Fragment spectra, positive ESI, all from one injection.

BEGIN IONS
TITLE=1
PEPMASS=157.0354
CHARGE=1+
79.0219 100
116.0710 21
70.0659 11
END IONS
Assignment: Possibly a dimer of the ion at 79.0219. No confident formula. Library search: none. Observed at 13.5 min.

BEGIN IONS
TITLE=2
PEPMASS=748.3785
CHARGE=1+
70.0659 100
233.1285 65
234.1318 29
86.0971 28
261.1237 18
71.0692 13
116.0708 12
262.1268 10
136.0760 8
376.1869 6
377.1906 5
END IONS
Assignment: Tentative composition C39H51N6O9+. The selected precursor is its M+1 isotope peak. Confidence 0.71. Observed at 7.3 min.

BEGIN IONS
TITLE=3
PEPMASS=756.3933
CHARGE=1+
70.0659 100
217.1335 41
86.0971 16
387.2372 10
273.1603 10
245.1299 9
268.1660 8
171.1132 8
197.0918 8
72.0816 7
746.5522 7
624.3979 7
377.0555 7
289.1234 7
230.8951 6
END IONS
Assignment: Low-mass fragments fit 171.1132 C8H15N2O2+, 86.0971 C5H12N+. No confident formula. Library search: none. Observed at 6.4 min.

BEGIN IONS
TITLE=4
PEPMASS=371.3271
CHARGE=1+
268.2638 100 C17H34NO+
84.0815 31 C5H10N+
177.0549 22
137.0597 7 C8H9O2+
371.3279 6 C21H43N2O3+ precursor
145.0287 5
END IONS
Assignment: Tentative composition C21H43N2O3+. Confidence 0.90. Observed at 10.2 min.

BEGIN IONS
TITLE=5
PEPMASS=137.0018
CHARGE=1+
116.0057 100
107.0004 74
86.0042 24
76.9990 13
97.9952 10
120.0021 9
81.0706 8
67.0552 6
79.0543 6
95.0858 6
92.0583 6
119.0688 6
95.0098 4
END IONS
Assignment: No confident formula. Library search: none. Observed at 7.7 min.

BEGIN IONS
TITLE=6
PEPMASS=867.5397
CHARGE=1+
70.0660 100 C4H8N+
197.1290 92 C10H17N2O2+
169.1338 63 C9H17N2O+
473.2743 37
296.1986 36
120.0809 29 C8H10N+
217.1335 20 C13H17N2O+
72.0815 16 C4H10N+
245.1285 14 C14H17N2O2+
376.2242 12
126.0557 11 C6H8NO2+
279.1709 8 C15H23N2O3+
86.0970 8 C5H12N+
327.0872 8
547.4885 8 C39H63O+
98.0605 8 C5H8NO+
195.1142 8 C10H15N2O2+
237.8811 7
END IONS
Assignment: Likely formula C45H70N8O9 ([M+H]+, ion C45H71N8O9+). Class: Polypeptides. Confidence 0.86. Observed at 6.8 min.

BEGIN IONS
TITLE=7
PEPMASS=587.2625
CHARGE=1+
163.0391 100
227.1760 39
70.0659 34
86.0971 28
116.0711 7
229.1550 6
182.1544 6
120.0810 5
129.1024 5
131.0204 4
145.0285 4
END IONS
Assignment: Low-mass fragments fit 129.1024 C6H13N2O+, 120.0810 C8H10N+, 116.0711 C5H10NO2+, 86.0971 C5H12N+. No confident formula. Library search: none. Observed at 6.3 min.

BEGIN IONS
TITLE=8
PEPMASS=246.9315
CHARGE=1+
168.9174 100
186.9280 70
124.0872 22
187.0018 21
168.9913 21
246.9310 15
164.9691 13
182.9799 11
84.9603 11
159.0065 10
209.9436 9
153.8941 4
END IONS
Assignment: Likely inorganic or metal-containing ion. Confidence 0.80. Observed at 14.2 min.

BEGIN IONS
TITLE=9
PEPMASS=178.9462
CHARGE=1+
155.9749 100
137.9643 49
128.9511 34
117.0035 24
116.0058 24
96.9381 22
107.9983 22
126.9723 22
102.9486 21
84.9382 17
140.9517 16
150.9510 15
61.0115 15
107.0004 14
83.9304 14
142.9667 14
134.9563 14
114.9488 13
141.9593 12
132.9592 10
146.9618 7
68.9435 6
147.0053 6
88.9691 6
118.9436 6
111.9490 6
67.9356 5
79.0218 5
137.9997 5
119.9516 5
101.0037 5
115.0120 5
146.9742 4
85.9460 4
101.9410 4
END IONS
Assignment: Likely inorganic or metal-containing ion. Confidence 0.80. Observed at 14.2 min.

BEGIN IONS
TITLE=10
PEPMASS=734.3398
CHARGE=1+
120.0811 100 C8H10N+
70.0659 92 C4H8N+
86.0971 67 C5H12N+
116.0712 61 C5H10NO2+
70.0296 40 C3H4NO+
244.0931 38 C9H14N3O5+
359.1188 36
84.0451 36 C4H6NO+
147.0763 30 C5H11N2O3+
248.0891 30
185.0562 29 C7H9N2O4+
101.0714 28 C4H9N2O+
133.0610 26 C4H9N2O3+
230.0777 23 C8H12N3O5+
129.0662 23 C5H9N2O2+
231.0615 20 C8H11N2O6+
233.1658 19 C14H21N2O+
130.0502 19 C5H8NO3+
262.1042 18 C9H16N3O6+
229.1549 15 C11H21N2O3+
157.0610 15 C6H9N2O3+
231.1133 14 C13H15N2O2+
226.0825 13 C9H12N3O4+
216.0977 12 C8H14N3O4+
198.0862 12 C6H10N6O2+•
72.0817 11 C4H10N+
261.1601 10 C15H21N2O2+
328.1279 10
313.1161 9
346.1397 9 C17H20N3O5+
331.1257 9 C12H19N4O7+
391.1617 9
110.0713 8 C5H8N3+
248.1385 8
87.0558 8 C3H7N2O+
276.1375 7
END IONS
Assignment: Tentative composition C33H48N7O12+. Confidence 0.81. Observed at 5.6 min.

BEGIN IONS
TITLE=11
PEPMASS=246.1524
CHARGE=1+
246.1527 100 C12H24NO2S+ precursor
229.1258 65 C12H21O2S+ (loss of NH3)
142.1592 55 C9H20N+
81.0706 27 C6H9+
200.1469 26 C11H22NS+ (loss of CH2O2)
87.0270 21 C4H7S+
69.0705 13 C5H9+
76.0224 11 C2H6NS+
67.0550 10 C5H7+
58.9958 9 C2H3S+
101.0424 9 C5H9S+
70.0658 8 C4H8N+
83.0862 8 C6H11+
86.9905 7 C3H3OS+
157.1053 7 C9H17S+ (loss of C3H7NO2)
123.1169 6 C9H15+
116.0534 6 C5H10NS+
55.0550 5 C4H7+
105.0008 5 C3H5O2S+
162.9735 5
183.1208 4 C11H19S+ (loss of CH5NO2)
84.9604 4
55.0187 4 C3H3O+
120.0806 3 C8H10N+
163.9763 3
86.0971 3 C5H12N+
180.9844 3
121.0842 3
END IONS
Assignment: [M+H]+ of C12H23NO2S; best candidate, uncertain: 2-octyl-1,3-thiazolidine-4-carboxylic acid, CCCCCCCCC1NC(C(=O)O)CS1. Confidence 0.70. Observed at 7.9 min.
Possible structures for C12H23NO2S [M+H]+ (probability): 2-octyl-1,3-thiazolidine-4-carboxylic acid, CCCCCCCCC1NC(C(=O)O)CS1, p=0.70; not listed, p=0.30

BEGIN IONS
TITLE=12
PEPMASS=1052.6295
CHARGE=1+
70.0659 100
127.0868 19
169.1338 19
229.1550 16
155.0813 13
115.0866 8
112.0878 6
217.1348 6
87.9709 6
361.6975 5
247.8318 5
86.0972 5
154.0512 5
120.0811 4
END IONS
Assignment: Low-mass fragments fit 169.1338 C9H17N2O+, 127.0868 C6H11N2O+, 115.0866 C5H11N2O+. No confident formula. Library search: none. Observed at 5.7 min.

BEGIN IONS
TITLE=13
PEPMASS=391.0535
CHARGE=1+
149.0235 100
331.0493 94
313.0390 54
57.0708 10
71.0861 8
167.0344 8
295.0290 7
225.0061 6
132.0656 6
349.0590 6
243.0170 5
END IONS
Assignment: Ranked ion formulas (unconfirmed): C16H15N4O4S2+ (81% of fragment height). The first would be C16H14N4O4S2 as [M+H]+. Assuming C16H15N4O4S2+: assigned ions: 331.0493 C14H11N4O4S+, 313.0390 C14H9N4O3S+, 167.0344 C8H7O4+, 149.0235 C8H5O3+, 57.0708 C4H9+. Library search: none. Observed at 7.9 min.

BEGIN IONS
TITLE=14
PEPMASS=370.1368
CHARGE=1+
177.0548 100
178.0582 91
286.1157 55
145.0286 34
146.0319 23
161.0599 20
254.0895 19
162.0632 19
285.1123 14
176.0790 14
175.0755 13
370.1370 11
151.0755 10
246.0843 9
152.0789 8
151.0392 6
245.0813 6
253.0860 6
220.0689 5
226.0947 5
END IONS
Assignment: Tentative composition C21H21O6+. The selected precursor is its M+1 isotope peak. Observed at 10.4 min.

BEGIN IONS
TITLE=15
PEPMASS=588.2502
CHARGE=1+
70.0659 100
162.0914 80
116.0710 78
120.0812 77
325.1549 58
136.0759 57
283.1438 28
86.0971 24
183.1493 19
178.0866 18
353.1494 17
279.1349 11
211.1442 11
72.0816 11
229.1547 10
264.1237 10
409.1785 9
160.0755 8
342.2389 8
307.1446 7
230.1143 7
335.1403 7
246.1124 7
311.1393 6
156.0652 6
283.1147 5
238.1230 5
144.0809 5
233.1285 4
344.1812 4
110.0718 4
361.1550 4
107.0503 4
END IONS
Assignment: Low-mass fragments fit 136.0759 C8H10NO+, 120.0812 C8H10N+, 116.0710 C5H10NO2+, 86.0971 C5H12N+. No confident formula. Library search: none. Observed at 5.5 min.

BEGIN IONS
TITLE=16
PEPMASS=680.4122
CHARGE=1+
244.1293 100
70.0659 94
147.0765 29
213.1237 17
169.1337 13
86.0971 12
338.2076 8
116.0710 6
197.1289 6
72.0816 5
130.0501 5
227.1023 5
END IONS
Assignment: Low-mass fragments fit 169.1337 C9H17N2O+, 147.0765 C5H11N2O3+, 130.0501 C5H8NO3+, 116.0710 C5H10NO2+, 86.0971 C5H12N+. Ranked ion formulas (unconfirmed): C35H58N3O10+ (74% of fragment height). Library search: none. Observed at 6.0 min.

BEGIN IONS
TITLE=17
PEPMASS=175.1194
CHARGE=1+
175.1193 100 C6H15N4O2+ precursor
70.0659 99 C4H8N+
60.0565 75
116.0711 72 C5H10NO2+ (loss of CH5N3)
130.0978 28 C5H12N3O+ (loss of CH3NO)
158.0927 23 C6H12N3O2+ (loss of NH3)
72.0815 11 C4H10N+
112.0874 8 C5H10N3+ (loss of CH5NO2)
157.1090 6 C6H13N4O+ (loss of H2O)
END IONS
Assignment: [M+H]+ of C6H14N4O2; a weak lead is Arginine, NC(N)=NCCCC(N)C(=O)O or something close to it. Confidence 0.53. Observed at 10.7 min.
Possible structures for C6H14N4O2 [M+H]+ (probability): Arginine, NC(N)=NCCCC(N)C(=O)O, p=0.49; not listed, p=0.51

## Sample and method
Sample origin: Bacteroides vulgatus
Acquired on: Q Exactive
Preparation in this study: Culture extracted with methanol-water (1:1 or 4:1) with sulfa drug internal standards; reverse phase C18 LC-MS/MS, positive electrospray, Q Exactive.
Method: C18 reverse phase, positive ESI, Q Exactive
Treatment: chemical mixture added
Strain: ATCC 8482
Extract: methanol-water 1:1
Time: 18 h
Project: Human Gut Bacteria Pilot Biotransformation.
